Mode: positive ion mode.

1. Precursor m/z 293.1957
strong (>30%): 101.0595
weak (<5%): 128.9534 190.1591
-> Likely formula C14H28O6 ([M+H]+, ion C14H29O6+). This scan alone may not settle the call. tR 3.1 min.
Peak assignments: m/z 101.0595 C5H9O2+
Structure candidates for C14H28O6 [M+H]+, most likely first: CCC(=O)OCCOCCOCCOCCOC(C)C (in silico) 0.05; CC(=O)OCC(C)OCC(C)OCC(C)OCC(C)O (in silico) 0.03; CC(=O)OC(C)COC(C)COC(C)COC(C)CO (in silico) 0.03; something else 0.89

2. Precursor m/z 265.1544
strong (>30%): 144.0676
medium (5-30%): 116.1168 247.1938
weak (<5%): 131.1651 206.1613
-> Best ion formula, uncertain: C14H21N2O3+. tR 3.1 min.
Peak assignments: m/z 144.0676 C9H8N2+•

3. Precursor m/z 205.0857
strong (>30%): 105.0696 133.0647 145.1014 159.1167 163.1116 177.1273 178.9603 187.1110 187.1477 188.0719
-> The ion is C12H13O3+. This scan alone may not settle the call. tR 3.2 min.

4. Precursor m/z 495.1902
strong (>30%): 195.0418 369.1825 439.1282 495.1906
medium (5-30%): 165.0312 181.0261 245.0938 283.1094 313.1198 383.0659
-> Losses from the precursor: C4H8 to 439.1282. Ranked ion formulas (unconfirmed): C21H37O9P2+ 0.82. The first would be C21H36O9P2 as [M+H]+. If C21H37O9P2+: assigned ions: 439.1282 C17H29O9P2+, 383.0659 C13H21O9P2+, 369.1825 C19H30O5P+, 313.1198 C15H22O5P+, 283.1094 C14H20O4P+, 245.0938 C11H18O4P+, 195.0418 C6H12O5P+, 181.0261 C5H10O5P+, 165.0312 C5H10O4P+. tR 3.3 min.

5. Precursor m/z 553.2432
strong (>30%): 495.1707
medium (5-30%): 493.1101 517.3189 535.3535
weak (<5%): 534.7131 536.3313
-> Best ion formula, uncertain: C32H33N4O5+. tR 3.4 min.

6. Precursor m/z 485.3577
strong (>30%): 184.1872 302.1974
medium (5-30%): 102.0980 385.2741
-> Best ion formula, uncertain: C26H49N2O6+. This scan alone may not settle the call. Much of the strong signal is not assigned to this ion. tR 3.4 min.

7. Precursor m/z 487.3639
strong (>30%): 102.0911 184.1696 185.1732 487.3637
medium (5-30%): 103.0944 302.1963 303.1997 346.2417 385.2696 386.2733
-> Low-mass fragments fit 102.0911 C5H12NO+. tR 3.4 min.

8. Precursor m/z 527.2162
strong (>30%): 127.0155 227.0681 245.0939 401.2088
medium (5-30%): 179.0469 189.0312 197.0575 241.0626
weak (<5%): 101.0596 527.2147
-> Likely formula C22H40O10P2 ([M+H]+, ion C22H41O10P2+). tR 3.5 min.
Peak assignments: m/z 127.0155 C2H8O4P+; m/z 179.0469 C6H12O4P+; m/z 189.0312 C7H10O4P+; m/z 197.0575 C6H14O5P+; m/z 227.0681 C7H16O6P+; m/z 241.0626 C11H14O4P+; m/z 245.0939 C11H18O4P+; m/z 401.2088 C20H34O6P+; m/z 527.2147 C22H41O10P2+ (precursor)
Structure candidates for C22H40O10P2 [M+H]+, most likely first: COP(=O)(OC)OCC(CO)(CO)COP(=O)(OC)Oc1ccc(C(C)(C)C)cc1C(C)(C)C (in silico) 0.14; something else 0.86

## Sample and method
MS platform: LTQ Velos ETD
This injection: method: lipidomics LC-MS/MS positive mode; run type: pooled QC
Data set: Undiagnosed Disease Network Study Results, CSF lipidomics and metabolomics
